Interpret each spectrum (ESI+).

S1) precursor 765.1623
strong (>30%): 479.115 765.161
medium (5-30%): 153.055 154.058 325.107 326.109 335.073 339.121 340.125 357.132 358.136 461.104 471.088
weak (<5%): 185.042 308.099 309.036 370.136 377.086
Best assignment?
Tentative composition C35H34NaO18+. Likely class: Flavonoids. Confidence 0.57. Eluted at 4.7 min.
Peak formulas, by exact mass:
  m/z 765.161 precursor
  m/z 471.088 C21H20NaO11+
  m/z 461.104 C20H22NaO11+
  m/z 358.136 C27H18O+•
  m/z 357.132 C18H22NaO6+
  m/z 335.073 C14H16NaO8+
  m/z 326.109 C26H14+•
  m/z 325.107 C19H17O5+
  m/z 185.042 C6H10NaO5+
  m/z 153.055 C8H9O3+
Ranked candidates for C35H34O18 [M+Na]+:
  O=C(C=Cc1ccc(O)c(O)c1)OCC1OC(Oc2cc3c(O)cc(=O)cc-3oc2-c2ccc(O)c(O)c2)C(OC2OCC(O)C(O)C2O)C(O)C1O 13%
  not listed 87%

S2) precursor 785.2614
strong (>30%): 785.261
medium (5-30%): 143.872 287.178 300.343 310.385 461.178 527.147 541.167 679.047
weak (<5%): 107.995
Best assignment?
Likely formula C37H46O17 ([M+Na]+, ion C37H46NaO17+). Another ion of the same compound would help confirm this. Confidence 0.82. Eluted at 4.8 min.
Peak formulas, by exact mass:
  m/z 785.261 precursor
  m/z 541.167 C26H30NaO11+
  m/z 461.178 C22H30NaO9+

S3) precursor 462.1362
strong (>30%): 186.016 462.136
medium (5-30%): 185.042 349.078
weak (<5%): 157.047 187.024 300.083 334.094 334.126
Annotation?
Tentative formulas, best first: C20H25NNaO10+ 0.30. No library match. Eluted at 4.2 min.

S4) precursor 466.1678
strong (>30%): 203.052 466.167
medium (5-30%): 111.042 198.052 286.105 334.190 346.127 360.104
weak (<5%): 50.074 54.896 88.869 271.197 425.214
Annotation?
Tentative composition C20H29NNaO10+. Confidence 0.68. Eluted at 2.1 min.
Peak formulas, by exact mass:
  m/z 466.167 precursor
  m/z 360.104 C16H19NNaO7+ (loss of C4H10O3)
  m/z 346.127 C16H21NNaO6+ (loss of C4H8O4)
  m/z 286.105 C14H17NNaO4+ (loss of C6H12O6)
  m/z 203.052 C6H12NaO6+
  m/z 198.052 C10H9NNaO2+
  m/z 111.042 C4H8NaO2+

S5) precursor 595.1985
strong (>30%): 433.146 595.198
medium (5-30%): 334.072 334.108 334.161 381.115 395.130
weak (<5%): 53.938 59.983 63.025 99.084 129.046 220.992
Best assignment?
Tentative composition C26H36NaO14+. Another ion of the same compound would help confirm this. Confidence 0.60. Eluted at 3.7 min.
Peak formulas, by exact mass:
  m/z 595.198 precursor
  m/z 433.146 C20H26NaO9+ (loss of C6H10O5)
  m/z 395.130 C17H24NaO9+
  m/z 381.115 C16H22NaO9+

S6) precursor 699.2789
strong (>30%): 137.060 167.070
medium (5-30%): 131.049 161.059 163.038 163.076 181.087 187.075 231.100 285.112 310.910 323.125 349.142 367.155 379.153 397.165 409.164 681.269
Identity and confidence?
Losses from the precursor: H2O to 681.269. Tentative formulas, best first: C33H48O14P+ 0.48. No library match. Eluted at 4.4 min.

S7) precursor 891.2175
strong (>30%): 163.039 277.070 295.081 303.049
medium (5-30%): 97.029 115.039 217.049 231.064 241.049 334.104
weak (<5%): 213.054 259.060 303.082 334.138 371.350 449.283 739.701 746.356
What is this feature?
Tentative composition C40H43O23+. Confidence 0.72. Eluted at 4.3 min.
Peak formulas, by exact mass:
  m/z 303.049 C15H11O7+
  m/z 295.081 C14H15O7+
  m/z 277.070 C14H13O6+
  m/z 259.060 C14H11O5+
  m/z 241.049 C14H9O4+
  m/z 231.064 C13H11O4+
  m/z 217.049 C12H9O4+
  m/z 163.039 C9H7O3+
  m/z 115.039 C5H7O3+
  m/z 97.029 C5H5O2+

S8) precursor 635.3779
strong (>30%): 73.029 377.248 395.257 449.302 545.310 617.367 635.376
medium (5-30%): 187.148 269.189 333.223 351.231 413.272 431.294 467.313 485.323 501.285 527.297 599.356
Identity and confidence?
Likely formula C35H54O10 ([M+H]+, ion C35H55O10+). Confidence 0.89. Eluted at 4.4 min.
Peak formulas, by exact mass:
  m/z 635.376 precursor
  m/z 617.367 C35H53O9+ (loss of H2O)
  m/z 599.356 C35H51O8+ (loss of 2 H2O)
  m/z 545.310 C31H45O8+ (loss of C4H10O2)
  m/z 501.285 C29H41O7+ (loss of C6H14O3)
  m/z 395.257 C26H35O3+
  m/z 351.231 C24H31O2+
  m/z 333.223 C24H29O+
  m/z 187.148 C14H19+
  m/z 73.029 C3H5O2+

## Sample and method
Species: Actaea racemosa
Mass spectrometer: Orbitrap Fusion
Study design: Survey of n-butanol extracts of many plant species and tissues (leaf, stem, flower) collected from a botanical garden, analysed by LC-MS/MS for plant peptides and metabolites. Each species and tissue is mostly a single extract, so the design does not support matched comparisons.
Material: stem
Setting: botanical garden, adult live plants
Study: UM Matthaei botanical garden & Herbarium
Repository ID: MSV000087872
